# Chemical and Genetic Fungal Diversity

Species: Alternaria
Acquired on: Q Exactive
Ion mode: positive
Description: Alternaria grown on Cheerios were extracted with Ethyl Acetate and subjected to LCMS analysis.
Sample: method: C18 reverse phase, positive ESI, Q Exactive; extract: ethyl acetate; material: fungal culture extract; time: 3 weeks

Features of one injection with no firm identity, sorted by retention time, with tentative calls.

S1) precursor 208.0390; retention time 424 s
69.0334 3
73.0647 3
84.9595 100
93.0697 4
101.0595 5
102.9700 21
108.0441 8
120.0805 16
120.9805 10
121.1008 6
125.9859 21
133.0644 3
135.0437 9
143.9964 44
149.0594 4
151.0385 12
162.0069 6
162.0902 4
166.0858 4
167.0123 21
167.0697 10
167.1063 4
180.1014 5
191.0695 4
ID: Probably not a sample metabolite as such: calcium adduct ion, CaC7H10N3O2+. A better scan would help confirm this. (p = 0.79)

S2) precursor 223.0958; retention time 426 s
58.0653 8
81.0697 6 C6H9+ (C6H6O4 lost)
95.0854 5 C7H11+ (C5H4O4 lost)
111.0438 47 C6H7O2+ (C6H8O2 lost)
113.9634 31
119.0489 9 C8H7O+ (C4H8O3 lost)
119.0851 6 C9H11+ (C3H4O4 lost)
121.0645 7 C8H9O+ (C4H6O3 lost)
131.9739 18
135.0437 9 C8H7O2+ (C4H8O2 lost)
141.9581 23
145.0645 19 C10H9O+ (C2H6O3 lost)
147.0801 7 C10H11O+ (C2H4O3 lost)
149.0231 9 C8H5O3+ (C4H10O lost)
149.0594 18 C9H9O2+ (C3H6O2 lost)
153.0905 7 C9H13O2+ (C3H2O2 lost)
154.9897 8
155.9743 18
156.9820 5
158.9718 5
159.9687 34
163.0746 8 C10H11O2+ (C2H4O2 lost)
173.0591 8 C11H9O2+ (CH6O2 lost)
177.0906 9 C11H13O2+ (CH2O2 lost)
177.9558 16
178.1221 10
178.9901 6
179.1061 7 C11H15O2+ (CO2 lost)
181.0853 100 C10H13O3+ (C2H2O lost)
182.9846 25
183.1011 11
187.0749 6 C12H11O2+ (2 H2O lost)
191.0698 8 C11H11O3+ (CH4O lost)
200.9718 22
205.0854 47 C12H13O3+ (H2O lost)
223.0957 93 precursor
ID: Likely formula C12H14O4 ([M+H]+, ion C12H15O4+). (p = 0.89)

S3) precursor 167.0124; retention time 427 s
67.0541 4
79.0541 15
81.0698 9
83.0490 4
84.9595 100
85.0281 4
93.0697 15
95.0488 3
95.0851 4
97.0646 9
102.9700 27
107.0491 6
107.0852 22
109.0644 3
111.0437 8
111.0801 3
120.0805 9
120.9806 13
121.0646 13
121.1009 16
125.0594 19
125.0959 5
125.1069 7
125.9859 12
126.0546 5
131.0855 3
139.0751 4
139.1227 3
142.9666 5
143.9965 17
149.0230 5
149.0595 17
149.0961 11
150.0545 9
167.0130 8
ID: Probably not a sample metabolite as such: calcium adduct ion, CaC5H7N2O2+. (p = 0.54)

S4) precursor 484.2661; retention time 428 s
57.0700 2 C4H9+
71.0855 2 C5H11+
85.1009 1
89.0594 4
133.0857 3
163.0726 2 C8H12NaO2+
165.0905 2 C10H13O2+
166.0834 3 C7H13NNaO2+
198.1123 1 C10H16NO3+
207.0861 1 C8H15O6+
208.0939 31 C9H15NNaO3+
209.0973 2
236.0881 1
247.2048 1
249.1203 1
287.0547 1
291.2310 1 C19H31O2+ (C7H8NNaO4 lost)
301.1764 1
313.1758 1
325.1765 6 C19H26NaO3+ (C7H13NO3 lost)
412.2100 13
413.2134 2
439.3170 2
440.2391 5 C24H35NNaO5+ (C2H4O lost)
440.3211 1
454.2540 1
466.2548 4 C26H37NNaO5+ (H2O lost)
484.2643 100 precursor
ID: Ion formula probably C26H39NNaO6+. (p = 0.61)

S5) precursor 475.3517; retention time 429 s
69.0698 8 C5H9+
81.0699 4
95.0854 4 C7H11+
100.1117 4 C6H14N+
105.0698 4 C8H9+
119.0849 4 C9H11+
130.0860 4
135.0802 8 C9H11O+
142.0858 4 C7H12NO2+
161.1321 13 C12H17+
168.1018 6 C9H14NO2+
170.1172 26 C9H16NO2+
182.1171 4 C10H16NO2+
187.1480 8 C14H19+
189.1268 5 C13H17O+
189.1628 4
196.0966 5 C10H14NO3+
196.1328 100 C11H18NO2+
197.1359 6
199.1475 8 C15H19+
214.1068 53 C10H16NO4+
215.1091 4
217.1582 30 C15H21O+
224.1641 19 C13H22NO2+
225.1637 7 C17H21+
243.1738 12 C17H23O+
250.1438 5 C14H20NO3+
354.1462 6
384.2883 29 C25H38NO2+ (C3H9NO2 lost)
385.2914 5
394.2728 49 C26H36NO2+ (C2H11NO2 lost)
395.2760 8
412.2834 72 C26H38NO3+ (C2H9NO lost)
413.2867 14
430.2936 69 C26H40NO4+ (C2H7N lost)
431.2974 12
ID: Ion formula probably C28H47N2O4+. (p = 0.59)

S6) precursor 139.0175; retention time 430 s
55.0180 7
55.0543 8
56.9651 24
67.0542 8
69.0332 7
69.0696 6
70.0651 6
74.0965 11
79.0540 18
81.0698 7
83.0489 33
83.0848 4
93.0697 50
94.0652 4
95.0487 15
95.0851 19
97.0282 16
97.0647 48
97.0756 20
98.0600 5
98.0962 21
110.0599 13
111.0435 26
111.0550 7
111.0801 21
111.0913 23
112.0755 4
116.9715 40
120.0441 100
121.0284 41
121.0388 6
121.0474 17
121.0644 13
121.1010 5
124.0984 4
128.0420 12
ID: Fragments with one fitting formula: 55.0543 C4H7+.

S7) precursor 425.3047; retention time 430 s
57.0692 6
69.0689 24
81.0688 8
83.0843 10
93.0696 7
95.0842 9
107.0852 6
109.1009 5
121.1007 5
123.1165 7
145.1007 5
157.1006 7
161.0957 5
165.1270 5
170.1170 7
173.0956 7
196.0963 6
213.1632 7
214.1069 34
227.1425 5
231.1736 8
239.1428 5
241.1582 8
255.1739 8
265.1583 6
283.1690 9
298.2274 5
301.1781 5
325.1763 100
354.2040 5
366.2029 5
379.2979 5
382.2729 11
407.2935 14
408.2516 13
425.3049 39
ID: The ion is C28H41O3+. A better scan would help confirm this. Some main peaks are unassigned, so the spectrum may be mixed.

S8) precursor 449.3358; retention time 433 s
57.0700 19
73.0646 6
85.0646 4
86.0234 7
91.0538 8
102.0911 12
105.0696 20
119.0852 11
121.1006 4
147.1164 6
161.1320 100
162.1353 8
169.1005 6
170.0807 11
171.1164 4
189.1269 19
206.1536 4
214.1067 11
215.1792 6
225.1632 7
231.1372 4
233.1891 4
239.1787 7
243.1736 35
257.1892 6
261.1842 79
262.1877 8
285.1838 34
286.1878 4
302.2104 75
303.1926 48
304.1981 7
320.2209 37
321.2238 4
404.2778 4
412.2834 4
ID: Formula candidates: C26H45N2O4+, score 0.67. Top candidate: [M+H]+ of C26H44N2O4. If C26H45N2O4+: peaks explained: 320.2209 C19H30NO3+, 302.2104 C19H28NO2+, 261.1842 C17H25O2+, 257.1892 C18H25O+, 243.1736 C17H23O+, 239.1787 C18H23+, 231.1372 C15H19O2+, 225.1632 C17H21+, 215.1792 C16H23+, 214.1067 C10H16NO4+, 189.1269 C13H17O+, 170.0807 C8H12NO3+, 169.1005 C13H13+, 161.1320 C12H17+, 147.1164 C11H15+, 119.0852 C9H11+, 105.0696 C8H9+, 102.0911 C5H12NO+, 91.0538 C7H7+, 86.0234 C3H4NO2+, 85.0646 C5H9O+, 73.0646 C4H9O+, 57.0700 C4H9+.
